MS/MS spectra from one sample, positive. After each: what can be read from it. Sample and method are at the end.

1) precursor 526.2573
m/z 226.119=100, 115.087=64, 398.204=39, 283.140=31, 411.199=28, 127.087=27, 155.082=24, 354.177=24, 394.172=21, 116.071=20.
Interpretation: Fragments with one fitting formula: 155.082 C7H11N2O2+, 127.087 C6H11N2O+, 116.071 C5H10NO2+, 115.087 C5H11N2O+. tR 1.0 min.

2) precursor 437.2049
m/z 120.081=100 C8H10N+, 132.066=33 C5H10NO3+, 306.145=10 C15H20N3O4+, 159.076=9 C6H11N2O3+, 86.061=7 C4H8NO+, 279.134=7 C14H19N2O4+, 261.123=5 C14H17N2O3+, 131.082=4, 86.097=2.
Interpretation: Ion formula probably C20H29N4O7+. This scan alone may not settle the call. tR 1.6 min.

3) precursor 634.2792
m/z 166.086=100 C9H12NO2+, 634.285=89 C26H41N7NaO10+ (precursor), 388.183=86 C15H26N5O7+, 276.171=79 C15H22N3O2+, 155.081=79 C7H11N2O2+, 226.119=53 C10H16N3O3+, 127.087=49 C6H11N2O+, 259.144=44 C15H19N2O2+, 189.087=40, 331.161=38.
Interpretation: Ion formula probably C26H41N7NaO10+. Another ion of the same compound would help confirm this. tR 0.9 min.

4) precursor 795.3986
m/z 454.230=100, 127.087=94 C6H11N2O+, 155.082=80 C7H11N2O2+, 795.400=71 C34H55N10O12+ (precursor), 187.108=66 C8H15N2O3+, 171.076=47 C7H11N2O3+, 357.177=41, 268.129=37 C12H18N3O4+, 511.252=34, 244.129=29 C10H18N3O4+.
Interpretation: Ion formula probably C34H55N10O12+. tR 1.4 min.

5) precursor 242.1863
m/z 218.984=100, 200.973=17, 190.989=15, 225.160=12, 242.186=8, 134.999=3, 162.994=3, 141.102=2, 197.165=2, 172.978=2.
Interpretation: Composition C12H24N3O2+; not identified further. This scan alone may not settle the call. Much of the strong signal is not assigned to this ion. tR 0.6 min.

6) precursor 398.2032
m/z 127.087=100 C6H11N2O+, 155.082=95 C7H11N2O2+, 173.092=67 C7H13N2O3+, 283.140=56 C12H19N4O4+, 116.071=48 C5H10NO2+, 398.204=45 C17H28N5O6+ (precursor), 226.119=41 C10H16N3O3+, 208.108=21 C10H14N3O2+, 255.145=18 C11H19N4O3+, 212.103=17 C9H14N3O3+.
Interpretation: [M+H]+ of C17H27N5O6; probably CC(NC(=O)C1CCCN1C(=O)CN)C(=O)NCC(=O)N1CCCC1C(=O)O or a near isomer. Likely class: Polypeptides. tR 0.9 min.
Candidates for C17H27N5O6 [M+H]+, with the chance of each: CC(NC(=O)C1CCCN1C(=O)CN)C(=O)NCC(=O)N1CCCC1C(=O)O: 0.75; something else: 0.25

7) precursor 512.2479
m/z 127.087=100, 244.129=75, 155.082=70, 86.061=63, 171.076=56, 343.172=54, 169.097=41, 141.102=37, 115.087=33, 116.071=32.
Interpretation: Fragments with one fitting formula: 171.076 C7H11N2O3+, 169.097 C8H13N2O2+, 155.082 C7H11N2O2+, 141.102 C7H13N2O+, 127.087 C6H11N2O+, 116.071 C5H10NO2+, 115.087 C5H11N2O+, 86.061 C4H8NO+. tR 0.7 min.

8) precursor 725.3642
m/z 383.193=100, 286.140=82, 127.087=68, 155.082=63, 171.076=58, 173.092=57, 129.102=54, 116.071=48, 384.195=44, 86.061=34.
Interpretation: Fragments with one fitting formula: 173.092 C7H13N2O3+, 171.076 C7H11N2O3+, 155.082 C7H11N2O2+, 129.102 C6H13N2O+, 127.087 C6H11N2O+, 116.071 C5H10NO2+, 86.061 C4H8NO+. tR 1.6 min.

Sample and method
Organism or sample type: Alteromonas
Mass spectrometer: Q Exactive
This injection: genotype: wild type; extract: PPL SPE, not acidified; medium: iron-free medium; method: native ESI with post-column iron addition
Dataset: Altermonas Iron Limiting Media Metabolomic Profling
